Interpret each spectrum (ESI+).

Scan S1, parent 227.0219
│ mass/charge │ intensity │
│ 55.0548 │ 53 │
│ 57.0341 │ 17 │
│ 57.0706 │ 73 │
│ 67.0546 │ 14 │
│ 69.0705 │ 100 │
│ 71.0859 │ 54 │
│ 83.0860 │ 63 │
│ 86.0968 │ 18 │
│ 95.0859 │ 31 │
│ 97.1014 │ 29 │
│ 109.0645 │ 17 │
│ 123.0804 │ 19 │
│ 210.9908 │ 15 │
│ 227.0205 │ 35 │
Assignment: By mass alone: 71.0859 C5H11+, 67.0546 C5H7+, 57.0341 C3H5O+. Observed at 539 s.

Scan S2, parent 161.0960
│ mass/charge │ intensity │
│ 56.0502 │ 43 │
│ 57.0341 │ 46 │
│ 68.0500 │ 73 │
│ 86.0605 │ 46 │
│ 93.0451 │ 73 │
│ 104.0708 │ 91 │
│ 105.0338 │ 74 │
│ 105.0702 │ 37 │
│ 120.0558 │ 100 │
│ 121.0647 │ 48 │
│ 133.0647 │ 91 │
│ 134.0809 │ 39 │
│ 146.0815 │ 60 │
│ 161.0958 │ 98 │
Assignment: Best ion formula, uncertain: C11H13O+. This spectrum alone may not be enough to confirm it. Observed at 539 s.

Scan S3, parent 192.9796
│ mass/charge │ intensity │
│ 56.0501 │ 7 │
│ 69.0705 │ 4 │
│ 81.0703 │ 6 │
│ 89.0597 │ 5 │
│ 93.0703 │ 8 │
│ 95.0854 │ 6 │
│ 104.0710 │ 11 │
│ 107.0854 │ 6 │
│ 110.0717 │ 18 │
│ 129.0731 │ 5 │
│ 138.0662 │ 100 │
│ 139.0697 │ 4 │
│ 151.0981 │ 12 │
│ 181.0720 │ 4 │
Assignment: No annotation. Observed at 539 s.

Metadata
Acquired on: Q Exactive HF
Study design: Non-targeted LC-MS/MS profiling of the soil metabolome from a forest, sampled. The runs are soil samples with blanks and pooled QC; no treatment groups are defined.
Run details: run type: blank
Data set: Tuebingen Forest Soil Meta-Metabolome
